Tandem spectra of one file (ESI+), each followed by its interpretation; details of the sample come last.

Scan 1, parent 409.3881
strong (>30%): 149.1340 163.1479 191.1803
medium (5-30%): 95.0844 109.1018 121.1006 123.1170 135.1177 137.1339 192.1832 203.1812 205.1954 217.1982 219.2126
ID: Low-mass fragments fit 149.1340 C11H17+, 137.1339 C10H17+, 135.1177 C10H15+, 109.1018 C8H13+. Elutes at 811 s.

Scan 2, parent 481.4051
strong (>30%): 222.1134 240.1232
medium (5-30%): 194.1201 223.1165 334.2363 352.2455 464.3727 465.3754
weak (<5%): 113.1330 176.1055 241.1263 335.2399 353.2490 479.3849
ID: Ion C28H53N2O4+, likely [M+NH4]+ of C28H49NO4; structure open. (p = 0.86). Elutes at 811 s.
Peak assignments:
464.3727 = C28H50NO4+ loss of NH3
352.2455 = C20H34NO4+ loss of C8H19N
240.1232 = C12H18NO4+
222.1134 = C12H16NO3+

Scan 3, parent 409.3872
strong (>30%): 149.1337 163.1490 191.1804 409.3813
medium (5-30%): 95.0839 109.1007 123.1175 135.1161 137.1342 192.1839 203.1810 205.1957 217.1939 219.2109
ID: Ion formula probably C30H49+. May be an in-source fragment. (p = 0.89). Elutes at 813 s.
Peak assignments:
409.3813 = C30H49+ (precursor)
219.2109 = C16H27+ loss of C14H22
217.1939 = C16H25+ loss of C14H24
205.1957 = C15H25+
203.1810 = C15H23+
191.1804 = C14H23+
163.1490 = C12H19+
149.1337 = C11H17+
135.1161 = C10H15+
123.1175 = C9H15+
109.1007 = C8H13+
95.0839 = C7H11+

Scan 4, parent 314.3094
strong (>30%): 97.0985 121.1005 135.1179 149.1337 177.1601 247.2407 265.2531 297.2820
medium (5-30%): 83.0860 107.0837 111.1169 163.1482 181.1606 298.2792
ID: A weak lead: FA 18:1 methyl ester, C19H36O2, [M+NH4]+. (p = 0.69). Elutes at 814 s.
Peak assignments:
265.2531 = C18H33O+ loss of CH7NO
247.2407 = C18H31+ loss of CH9NO2
163.1482 = C12H19+ loss of C7H21NO2
149.1337 = C11H17+ loss of C8H23NO2
135.1179 = C10H15+ loss of C9H25NO2
121.1005 = C9H13+ loss of C10H27NO2
111.1169 = C8H15+
107.0837 = C8H11+
83.0860 = C6H11+

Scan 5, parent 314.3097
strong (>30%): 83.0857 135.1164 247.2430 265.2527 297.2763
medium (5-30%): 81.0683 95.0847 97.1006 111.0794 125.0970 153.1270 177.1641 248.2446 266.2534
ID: A weak lead: FA 18:1 methyl ester, C19H36O2, [M+NH4]+. (p = 0.70). Elutes at 815 s.
Peak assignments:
297.2763 = C19H37O2+ loss of NH3
265.2527 = C18H33O+ loss of CH7NO
247.2430 = C18H31+ loss of CH9NO2
153.1270 = C10H17O+ loss of C9H23NO
135.1164 = C10H15+ loss of C9H25NO2
125.0970 = C8H13O+ loss of C11H27NO
111.0794 = C7H11O+
97.1006 = C7H13+
95.0847 = C7H11+
83.0857 = C6H11+
81.0683 = C6H9+

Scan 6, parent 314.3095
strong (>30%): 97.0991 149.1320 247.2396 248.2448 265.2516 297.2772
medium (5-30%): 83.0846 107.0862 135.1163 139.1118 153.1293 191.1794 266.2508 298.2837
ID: Low-mass fragments fit 107.0862 C8H11+, 97.0991 C7H13+, 83.0846 C6H11+. Elutes at 815 s.

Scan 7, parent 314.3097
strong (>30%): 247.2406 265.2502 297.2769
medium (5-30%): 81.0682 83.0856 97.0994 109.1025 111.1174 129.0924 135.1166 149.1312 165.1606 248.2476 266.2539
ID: A weak lead: FA 18:1 methyl ester, C19H36O2, [M+NH4]+. (p = 0.70). Elutes at 816 s.
Peak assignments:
297.2769 = C19H37O2+ loss of NH3
265.2502 = C18H33O+ loss of CH7NO
247.2406 = C18H31+ loss of CH9NO2
149.1312 = C11H17+ loss of C8H23NO2
135.1166 = C10H15+ loss of C9H25NO2
129.0924 = C7H13O2+ loss of C12H27N
111.1174 = C8H15+
109.1025 = C8H13+
97.0994 = C7H13+
83.0856 = C6H11+
81.0682 = C6H9+

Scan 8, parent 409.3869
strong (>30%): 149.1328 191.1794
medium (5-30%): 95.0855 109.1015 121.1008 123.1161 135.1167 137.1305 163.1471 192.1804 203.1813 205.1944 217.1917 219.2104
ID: Low-mass fragments fit 149.1328 C11H17+, 109.1015 C8H13+. Candidate ion formulas, none certain: C30H49+ 0.34. Elutes at 817 s.

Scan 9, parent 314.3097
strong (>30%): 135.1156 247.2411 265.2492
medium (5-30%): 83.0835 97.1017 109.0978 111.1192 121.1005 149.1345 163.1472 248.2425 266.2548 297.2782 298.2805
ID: Low-mass fragments fit 97.1017 C7H13+, 83.0835 C6H11+. Elutes at 817 s.

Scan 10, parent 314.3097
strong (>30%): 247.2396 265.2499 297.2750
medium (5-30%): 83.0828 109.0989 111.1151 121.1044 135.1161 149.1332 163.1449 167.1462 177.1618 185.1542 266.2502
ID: Low-mass fragments fit 111.1151 C8H15+. Elutes at 818 s.

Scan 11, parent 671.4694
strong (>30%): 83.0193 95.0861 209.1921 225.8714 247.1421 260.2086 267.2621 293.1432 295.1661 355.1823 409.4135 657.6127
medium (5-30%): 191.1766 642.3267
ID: Low-mass fragments fit 95.0861 C7H11+. Elutes at 819 s.

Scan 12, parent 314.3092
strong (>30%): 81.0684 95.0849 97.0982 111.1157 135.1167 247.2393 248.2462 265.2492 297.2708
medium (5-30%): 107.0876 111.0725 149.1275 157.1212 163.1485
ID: A weak lead: FA 18:1 methyl ester, C19H36O2, [M+NH4]+. This scan alone may not settle the call. (p = 0.62). Elutes at 819 s.
Peak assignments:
265.2492 = C18H33O+ loss of CH7NO
247.2393 = C18H31+ loss of CH9NO2
163.1485 = C12H19+ loss of C7H21NO2
157.1212 = C9H17O2+ loss of C10H23N
135.1167 = C10H15+ loss of C9H25NO2
111.1157 = C8H15+
95.0849 = C7H11+
81.0684 = C6H9+

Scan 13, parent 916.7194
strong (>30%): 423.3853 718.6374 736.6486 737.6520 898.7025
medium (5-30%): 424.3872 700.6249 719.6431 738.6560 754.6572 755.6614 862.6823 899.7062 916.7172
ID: Neutral losses: H2O to 898.7025, C6H12O6 to 736.6486. Elutes at 824 s.

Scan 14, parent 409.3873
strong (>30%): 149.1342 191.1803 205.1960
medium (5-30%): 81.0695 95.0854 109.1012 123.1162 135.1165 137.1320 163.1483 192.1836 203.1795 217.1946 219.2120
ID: Composition C30H49+; not identified further. This scan alone may not settle the call. (p = 0.96). Elutes at 827 s.
Possible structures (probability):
beta-amyrin, CC1(C)CCC2(C)CCC3(C)C(=CCC4C5(C)CCC(O)C(C)(C)C5CCC43C)C2C1 as [M+H-H2O]+: 0.06
Dammarenediol II, CC(C)=CCCC(C)(O)C1CCC2(C)C1CCC1C3(C)CCC(O)C(C)(C)C3CCC12C as [M+H-2H2O]+: 0.06
other: 0.88
Peak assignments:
219.2120 = C16H27+ loss of C14H22
217.1946 = C16H25+ loss of C14H24
205.1960 = C15H25+
203.1795 = C15H23+
191.1803 = C14H23+
163.1483 = C12H19+
137.1320 = C10H17+
135.1165 = C10H15+
123.1162 = C9H15+
109.1012 = C8H13+
95.0854 = C7H11+
81.0695 = C6H9+

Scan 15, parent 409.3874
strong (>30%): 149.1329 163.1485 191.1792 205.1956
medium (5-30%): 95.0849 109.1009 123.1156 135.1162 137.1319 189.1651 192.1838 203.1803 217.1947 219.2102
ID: Composition C30H49+; not identified further. This scan alone may not settle the call. (p = 0.95). Elutes at 828 s.
Possible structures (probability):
beta-amyrin, CC1(C)CCC2(C)CCC3(C)C(=CCC4C5(C)CCC(O)C(C)(C)C5CCC43C)C2C1 as [M+H-H2O]+: 0.05
Dammarenediol II, CC(C)=CCCC(C)(O)C1CCC2(C)C1CCC1C3(C)CCC(O)C(C)(C)C3CCC12C as [M+H-2H2O]+: 0.05
other: 0.90
Peak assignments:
219.2102 = C16H27+ loss of C14H22
217.1947 = C16H25+ loss of C14H24
205.1956 = C15H25+
203.1803 = C15H23+
191.1792 = C14H23+
189.1651 = C14H21+
163.1485 = C12H19+
149.1329 = C11H17+
137.1319 = C10H17+
135.1162 = C10H15+
123.1156 = C9H15+
109.1009 = C8H13+
95.0849 = C7H11+

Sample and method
Source given for the study: eudicotyledons
MS platform: Maxis II q-TOF
Preparation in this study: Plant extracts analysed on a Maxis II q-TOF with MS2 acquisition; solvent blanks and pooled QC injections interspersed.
Run details: material: stem
Dataset: Various plant parts
